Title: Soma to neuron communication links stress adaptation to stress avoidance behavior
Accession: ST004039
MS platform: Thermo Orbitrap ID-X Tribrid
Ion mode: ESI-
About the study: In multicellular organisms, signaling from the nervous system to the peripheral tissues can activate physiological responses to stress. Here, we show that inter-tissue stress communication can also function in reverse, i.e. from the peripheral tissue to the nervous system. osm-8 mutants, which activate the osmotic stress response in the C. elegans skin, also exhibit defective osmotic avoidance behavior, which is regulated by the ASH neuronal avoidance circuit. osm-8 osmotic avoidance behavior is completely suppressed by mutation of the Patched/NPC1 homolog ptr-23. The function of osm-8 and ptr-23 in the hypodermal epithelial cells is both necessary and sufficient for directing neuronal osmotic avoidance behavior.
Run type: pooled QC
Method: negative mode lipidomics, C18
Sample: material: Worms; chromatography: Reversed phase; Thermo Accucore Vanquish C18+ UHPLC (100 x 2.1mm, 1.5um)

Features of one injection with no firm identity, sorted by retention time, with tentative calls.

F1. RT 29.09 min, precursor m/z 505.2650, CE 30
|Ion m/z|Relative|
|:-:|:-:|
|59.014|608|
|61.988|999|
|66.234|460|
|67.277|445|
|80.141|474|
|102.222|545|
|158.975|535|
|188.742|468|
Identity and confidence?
Ion formula probably C24H41O11-. This ion alone may not settle the call. Much of the strong signal is not assigned to this ion. The spectrum may be mixed.

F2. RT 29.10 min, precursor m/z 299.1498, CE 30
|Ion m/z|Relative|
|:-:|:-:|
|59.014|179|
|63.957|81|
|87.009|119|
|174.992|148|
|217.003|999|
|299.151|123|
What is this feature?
Ion formula probably C15H23O6-. This ion alone may not settle the call. Much of the strong signal is not assigned to this ion. The spectrum may be mixed.

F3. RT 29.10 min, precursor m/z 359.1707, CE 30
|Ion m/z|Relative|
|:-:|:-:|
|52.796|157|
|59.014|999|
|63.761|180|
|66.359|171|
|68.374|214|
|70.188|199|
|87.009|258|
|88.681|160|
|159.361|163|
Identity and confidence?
The ion is C17H27O8-. Confidence 0.97.
Fragment ions: 87.009 C3H3O3-; 59.014 C2H3O2-

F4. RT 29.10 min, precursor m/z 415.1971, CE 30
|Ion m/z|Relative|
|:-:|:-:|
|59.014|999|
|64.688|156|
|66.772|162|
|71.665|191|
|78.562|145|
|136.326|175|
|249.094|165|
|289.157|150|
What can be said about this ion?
Ion formula probably C20H31O9-. A better scan would help confirm this. Much of the strong signal is not assigned to this ion. The spectrum may be mixed.

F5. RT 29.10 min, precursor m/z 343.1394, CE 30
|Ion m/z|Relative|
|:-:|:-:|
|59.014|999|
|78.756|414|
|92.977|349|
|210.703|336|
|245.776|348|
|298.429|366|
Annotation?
Ion formula probably C16H23O8-. Much of the strong signal is not assigned to this ion. The spectrum may be mixed.

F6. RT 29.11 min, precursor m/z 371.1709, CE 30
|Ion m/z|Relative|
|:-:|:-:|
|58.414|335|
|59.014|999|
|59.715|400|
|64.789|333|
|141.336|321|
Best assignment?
The ion is C18H27O8-. A better scan would help confirm this. Much of the strong signal is not assigned to this ion. The spectrum may be mixed.

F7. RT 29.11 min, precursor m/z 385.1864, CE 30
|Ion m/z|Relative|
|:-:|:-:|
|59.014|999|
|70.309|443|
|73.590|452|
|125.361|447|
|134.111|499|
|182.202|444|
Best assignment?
The ion is C19H29O8-. A better scan would help confirm this. Much of the strong signal is not assigned to this ion. The spectrum may be mixed.

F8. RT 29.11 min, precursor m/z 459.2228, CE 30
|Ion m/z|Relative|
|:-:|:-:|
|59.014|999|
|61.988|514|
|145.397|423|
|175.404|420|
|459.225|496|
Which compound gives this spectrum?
Ion formula probably C22H35O10-. A better scan would help confirm this. The spectrum may be mixed.

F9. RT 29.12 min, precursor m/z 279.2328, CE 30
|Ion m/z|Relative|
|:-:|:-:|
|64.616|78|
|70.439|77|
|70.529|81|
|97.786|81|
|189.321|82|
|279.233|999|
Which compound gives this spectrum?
The ion is C18H31O2-. A better scan would help confirm this.

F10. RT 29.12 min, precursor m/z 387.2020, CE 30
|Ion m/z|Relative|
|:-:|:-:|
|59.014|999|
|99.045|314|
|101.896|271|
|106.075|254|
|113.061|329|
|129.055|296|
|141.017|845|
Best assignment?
Ion formula probably C19H31O8-. Confidence 0.53. The spectrum may be mixed.
Fragment ions: 129.055 C6H9O3-; 113.061 C6H9O2-; 99.045 C5H7O2-; 59.014 C2H3O2-

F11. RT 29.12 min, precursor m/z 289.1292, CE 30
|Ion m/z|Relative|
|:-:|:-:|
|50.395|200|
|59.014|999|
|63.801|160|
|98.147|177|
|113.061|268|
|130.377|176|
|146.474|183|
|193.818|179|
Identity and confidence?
Ion formula probably C13H21O7-. Confidence 0.85.
Fragment ions: 113.061 C6H9O2-; 59.014 C2H3O2-

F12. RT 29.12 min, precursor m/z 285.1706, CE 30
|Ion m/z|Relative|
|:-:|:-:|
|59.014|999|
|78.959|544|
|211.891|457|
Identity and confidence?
The ion is C15H25O5-. A better scan would help confirm this. The spectrum may be mixed.

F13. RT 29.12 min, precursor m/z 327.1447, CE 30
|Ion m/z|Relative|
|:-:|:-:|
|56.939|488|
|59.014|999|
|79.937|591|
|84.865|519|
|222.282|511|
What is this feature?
Ion formula probably C16H23O7-. A better scan would help confirm this. Much of the strong signal is not assigned to this ion. The spectrum may be mixed.

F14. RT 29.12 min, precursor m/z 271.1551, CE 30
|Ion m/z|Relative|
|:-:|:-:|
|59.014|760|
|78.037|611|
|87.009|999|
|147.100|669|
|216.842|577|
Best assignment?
Ion formula probably C14H23O5-. A better scan would help confirm this. The spectrum may be mixed.

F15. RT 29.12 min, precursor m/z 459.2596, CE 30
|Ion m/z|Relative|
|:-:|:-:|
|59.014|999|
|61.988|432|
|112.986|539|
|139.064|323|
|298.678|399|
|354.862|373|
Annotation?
Ion formula probably C23H39O9-. A better scan would help confirm this. Much of the strong signal is not assigned to this ion. The spectrum may be mixed.

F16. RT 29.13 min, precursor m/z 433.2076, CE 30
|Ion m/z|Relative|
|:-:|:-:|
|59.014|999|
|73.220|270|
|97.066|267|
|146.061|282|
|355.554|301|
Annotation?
The ion is C20H33O10-. A better scan would help confirm this. Confidence 0.96.
Fragment ions: 97.066 C6H9O-; 59.014 C2H3O2-
